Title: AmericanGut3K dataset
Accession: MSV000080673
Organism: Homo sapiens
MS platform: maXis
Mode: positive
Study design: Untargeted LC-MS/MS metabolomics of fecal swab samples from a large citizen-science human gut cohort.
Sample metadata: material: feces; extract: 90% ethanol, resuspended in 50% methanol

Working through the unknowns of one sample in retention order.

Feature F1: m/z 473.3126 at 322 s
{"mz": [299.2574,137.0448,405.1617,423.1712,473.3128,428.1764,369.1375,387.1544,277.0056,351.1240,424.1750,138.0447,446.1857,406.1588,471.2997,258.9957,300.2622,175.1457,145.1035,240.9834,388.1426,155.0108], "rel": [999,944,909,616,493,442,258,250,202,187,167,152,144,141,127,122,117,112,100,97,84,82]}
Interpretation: Fragment formulas: 299.2574 C18H35O3+, 137.0448 C5H5N4O+. Tentative composition C26H41N4O4+. Some main peaks are unassigned, so the spectrum may be mixed.

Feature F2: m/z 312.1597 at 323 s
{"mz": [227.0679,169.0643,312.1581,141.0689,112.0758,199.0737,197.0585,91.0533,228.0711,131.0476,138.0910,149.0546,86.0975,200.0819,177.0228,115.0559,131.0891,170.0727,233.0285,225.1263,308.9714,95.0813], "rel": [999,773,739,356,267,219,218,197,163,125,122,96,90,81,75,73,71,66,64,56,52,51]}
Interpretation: The ion is C19H22NO3+. A better scan would help confirm this.

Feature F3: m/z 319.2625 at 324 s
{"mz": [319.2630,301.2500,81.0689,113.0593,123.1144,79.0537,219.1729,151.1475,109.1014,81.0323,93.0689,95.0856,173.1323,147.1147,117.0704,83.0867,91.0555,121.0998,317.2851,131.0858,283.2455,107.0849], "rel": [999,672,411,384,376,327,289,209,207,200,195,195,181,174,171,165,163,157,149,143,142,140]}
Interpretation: The ion is C21H35O2+.

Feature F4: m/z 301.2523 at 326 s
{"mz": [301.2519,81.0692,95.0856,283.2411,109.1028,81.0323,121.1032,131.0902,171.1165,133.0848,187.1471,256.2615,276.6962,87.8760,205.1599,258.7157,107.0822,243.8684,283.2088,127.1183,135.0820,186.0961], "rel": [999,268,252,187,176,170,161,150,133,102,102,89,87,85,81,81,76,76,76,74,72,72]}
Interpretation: Main product ions: 283.2411 C21H31+, 187.1471 C14H19+, 171.1165 C13H15+, 95.0856 C7H11+, 81.0692 C6H9+, 81.0323 C5H5O+. The ion is C21H33O+.

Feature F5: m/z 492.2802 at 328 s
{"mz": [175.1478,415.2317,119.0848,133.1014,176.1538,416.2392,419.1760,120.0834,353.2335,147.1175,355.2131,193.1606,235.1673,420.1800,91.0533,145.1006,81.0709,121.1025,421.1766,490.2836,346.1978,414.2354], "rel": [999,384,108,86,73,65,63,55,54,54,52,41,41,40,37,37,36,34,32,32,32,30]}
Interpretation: Fragments: 415.2317 C21H35O8+, 175.1478 C13H19+, 133.1014 C10H13+, 119.0848 C9H11+. Ion C23H42NO10+, likely [M+NH4]+ of C23H38O10; structure open.
Ranked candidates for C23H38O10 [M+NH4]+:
- 9% (4,6,7,9-tetraacetyloxy-5-propyldecan-2-yl) acetate, CCCC(C(CC(C)OC(C)=O)OC(C)=O)C(OC(C)=O)C(CC(C)OC(C)=O)OC(C)=O
- 5% CCCC(CC(CC(CC(CC(C)OC(C)=O)OC(C)=O)OC(C)=O)OC(C)=O)OC(C)=O (in silico)
- 86% other

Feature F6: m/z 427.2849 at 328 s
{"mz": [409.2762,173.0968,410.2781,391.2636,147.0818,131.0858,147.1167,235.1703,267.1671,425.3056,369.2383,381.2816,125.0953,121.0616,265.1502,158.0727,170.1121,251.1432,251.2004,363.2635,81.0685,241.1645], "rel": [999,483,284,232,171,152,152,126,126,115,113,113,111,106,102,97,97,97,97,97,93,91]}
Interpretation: Tentative composition C27H39O4+. A better scan would help confirm this.

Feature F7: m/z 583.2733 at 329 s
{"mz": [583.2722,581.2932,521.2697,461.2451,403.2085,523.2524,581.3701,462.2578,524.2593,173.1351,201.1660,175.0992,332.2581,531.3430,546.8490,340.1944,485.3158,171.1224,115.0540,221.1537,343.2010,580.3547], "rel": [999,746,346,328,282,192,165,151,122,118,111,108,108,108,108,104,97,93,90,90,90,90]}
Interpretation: Tentative composition C27H44NaO12+. A better scan would help confirm this.

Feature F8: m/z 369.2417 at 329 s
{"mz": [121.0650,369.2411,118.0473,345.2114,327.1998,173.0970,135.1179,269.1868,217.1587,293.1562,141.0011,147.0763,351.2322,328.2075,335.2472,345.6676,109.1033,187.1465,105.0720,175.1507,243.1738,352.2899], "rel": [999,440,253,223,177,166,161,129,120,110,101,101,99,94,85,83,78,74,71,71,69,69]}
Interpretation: Tentative composition C24H33O3+. A better scan would help confirm this.

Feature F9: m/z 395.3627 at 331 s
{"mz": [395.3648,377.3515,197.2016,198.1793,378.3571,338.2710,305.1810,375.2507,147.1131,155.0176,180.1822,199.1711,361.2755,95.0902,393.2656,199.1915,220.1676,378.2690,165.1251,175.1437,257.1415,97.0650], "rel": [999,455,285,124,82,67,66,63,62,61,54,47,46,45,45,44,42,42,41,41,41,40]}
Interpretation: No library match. No confident formula. Neutral losses: H2O to 377.3515. By mass alone: 97.0650 C6H9O+.

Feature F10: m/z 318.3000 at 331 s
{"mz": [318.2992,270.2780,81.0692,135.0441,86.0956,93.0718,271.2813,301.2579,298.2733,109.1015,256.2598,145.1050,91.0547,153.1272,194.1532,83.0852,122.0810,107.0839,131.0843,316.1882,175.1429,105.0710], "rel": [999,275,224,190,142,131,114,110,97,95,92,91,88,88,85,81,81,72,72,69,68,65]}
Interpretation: Assigned ions: 270.2780 C17H36NO+, 109.1015 C8H13+, 86.0956 C5H12N+, 81.0692 C6H9+. Tentative composition C18H40NO3+.

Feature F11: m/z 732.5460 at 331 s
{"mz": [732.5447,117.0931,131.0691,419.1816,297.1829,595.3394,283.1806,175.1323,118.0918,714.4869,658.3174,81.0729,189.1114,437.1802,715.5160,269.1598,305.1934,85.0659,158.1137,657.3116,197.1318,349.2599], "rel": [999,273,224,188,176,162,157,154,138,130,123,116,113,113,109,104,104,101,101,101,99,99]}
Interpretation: Tentative composition C36H78NO13+. A better scan would help confirm this.

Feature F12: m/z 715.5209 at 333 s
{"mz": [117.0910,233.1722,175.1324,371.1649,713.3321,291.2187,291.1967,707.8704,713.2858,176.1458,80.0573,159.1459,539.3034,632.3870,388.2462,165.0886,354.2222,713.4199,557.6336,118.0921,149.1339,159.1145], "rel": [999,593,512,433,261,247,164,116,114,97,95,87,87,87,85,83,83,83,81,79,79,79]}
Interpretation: Fragments: 175.1324 C9H19O3+, 117.0910 C6H13O2+. [M+H]+ of C36H74O13, probably PPG (12), CC(O)COC(C)COC(C)COC(C)COC(C)COC(C)COC(C)COC(C)COC(C)COC(C)COC(C)COC(C)CO.

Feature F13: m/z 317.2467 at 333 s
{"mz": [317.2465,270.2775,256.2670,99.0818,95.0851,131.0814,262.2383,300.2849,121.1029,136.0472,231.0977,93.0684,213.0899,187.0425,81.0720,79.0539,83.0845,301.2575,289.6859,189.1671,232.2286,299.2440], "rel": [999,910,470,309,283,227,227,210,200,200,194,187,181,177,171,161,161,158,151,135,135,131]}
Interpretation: Tentative composition C21H33O2+. A better scan would help confirm this. Some main peaks are unassigned, so the spectrum may be mixed.

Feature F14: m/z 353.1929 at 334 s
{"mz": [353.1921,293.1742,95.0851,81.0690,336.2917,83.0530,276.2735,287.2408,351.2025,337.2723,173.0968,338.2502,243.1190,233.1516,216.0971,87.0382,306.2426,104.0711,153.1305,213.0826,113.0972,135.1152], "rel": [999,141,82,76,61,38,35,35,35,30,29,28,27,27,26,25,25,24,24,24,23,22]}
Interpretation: The ion is C17H30NaO6+. A better scan would help confirm this.

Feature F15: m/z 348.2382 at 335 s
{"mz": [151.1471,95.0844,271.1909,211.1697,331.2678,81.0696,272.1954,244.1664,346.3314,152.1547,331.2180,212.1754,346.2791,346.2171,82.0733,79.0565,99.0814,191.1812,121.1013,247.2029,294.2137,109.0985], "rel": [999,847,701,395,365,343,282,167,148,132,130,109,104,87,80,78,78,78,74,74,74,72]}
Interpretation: Main product ions: 151.1471 C11H19+, 121.1013 C9H13+, 95.0844 C7H11+, 81.0696 C6H9+. Tentative composition C17H34NO6+.

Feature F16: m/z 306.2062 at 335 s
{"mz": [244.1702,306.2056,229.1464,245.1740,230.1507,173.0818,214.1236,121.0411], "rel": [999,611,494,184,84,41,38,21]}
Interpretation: The ion is C18H28NO3+. A better scan would help confirm this.

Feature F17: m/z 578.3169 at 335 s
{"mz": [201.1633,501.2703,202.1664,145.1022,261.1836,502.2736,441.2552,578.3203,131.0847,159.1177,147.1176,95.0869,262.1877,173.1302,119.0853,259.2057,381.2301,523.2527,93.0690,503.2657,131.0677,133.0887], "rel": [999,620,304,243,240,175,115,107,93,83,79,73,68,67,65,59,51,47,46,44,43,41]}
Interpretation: Assigned ions: 261.1836 C17H25O2+, 201.1633 C15H21+, 131.0847 C10H11+, 119.0853 C9H11+. Tentative composition C27H48NO12+.

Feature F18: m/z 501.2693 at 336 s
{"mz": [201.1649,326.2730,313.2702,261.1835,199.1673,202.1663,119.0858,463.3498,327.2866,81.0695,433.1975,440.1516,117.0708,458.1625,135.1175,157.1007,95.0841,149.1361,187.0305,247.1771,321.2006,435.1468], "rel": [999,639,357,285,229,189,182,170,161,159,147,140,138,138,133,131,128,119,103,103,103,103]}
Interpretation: Tentative composition C25H41O10+. A better scan would help confirm this.

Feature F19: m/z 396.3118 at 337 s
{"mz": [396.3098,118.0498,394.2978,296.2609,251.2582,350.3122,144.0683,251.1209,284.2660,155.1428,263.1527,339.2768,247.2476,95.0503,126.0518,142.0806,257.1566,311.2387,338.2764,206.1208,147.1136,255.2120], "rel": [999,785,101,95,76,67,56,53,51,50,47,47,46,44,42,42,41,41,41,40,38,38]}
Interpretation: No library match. No confident formula. By mass alone: 155.1428 C10H19O+, 118.0498 C4H8NO3+.

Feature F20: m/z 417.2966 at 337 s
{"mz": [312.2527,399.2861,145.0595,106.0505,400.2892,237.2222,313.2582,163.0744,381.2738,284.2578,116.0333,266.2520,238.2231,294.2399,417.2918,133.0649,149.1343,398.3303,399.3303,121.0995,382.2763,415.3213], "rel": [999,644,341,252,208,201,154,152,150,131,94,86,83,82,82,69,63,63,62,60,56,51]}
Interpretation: Ion C21H41N2O6+, likely [M+H]+ of C21H40N2O6; structure open. A better scan would help confirm this.
Ranked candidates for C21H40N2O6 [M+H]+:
- 13% CCCCCCCCCCCCCC(O)CC(=O)NCC(=O)NC(CO)C(=O)O (in silico)
- 3% CC(C)CCCCCCCCCCC(O)CC(=O)NCC(=O)NC(CO)C(=O)O (in silico)
- 84% other

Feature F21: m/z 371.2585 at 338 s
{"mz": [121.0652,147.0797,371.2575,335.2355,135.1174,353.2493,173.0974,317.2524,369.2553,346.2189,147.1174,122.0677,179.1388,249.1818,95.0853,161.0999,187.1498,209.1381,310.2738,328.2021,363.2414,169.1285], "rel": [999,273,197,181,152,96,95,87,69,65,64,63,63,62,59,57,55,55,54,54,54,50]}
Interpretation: Main product ions: 147.0797 C10H11O+, 121.0652 C8H9O+. Tentative composition C24H35O3+.

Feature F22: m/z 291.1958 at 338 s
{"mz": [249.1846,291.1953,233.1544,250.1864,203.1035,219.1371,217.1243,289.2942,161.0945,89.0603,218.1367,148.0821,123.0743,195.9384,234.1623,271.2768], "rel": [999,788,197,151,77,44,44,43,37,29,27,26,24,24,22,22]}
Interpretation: The ion is C18H27O3+. A better scan would help confirm this.
Ranked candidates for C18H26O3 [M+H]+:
- 23% Octinoxate, CCCCC(CC)COC(=O)C=Cc1ccc(OC)cc1
- 3% COc1cc(C)c(OC(C)=O)c2c1C(C)CCC2C(C)C
- 74% other
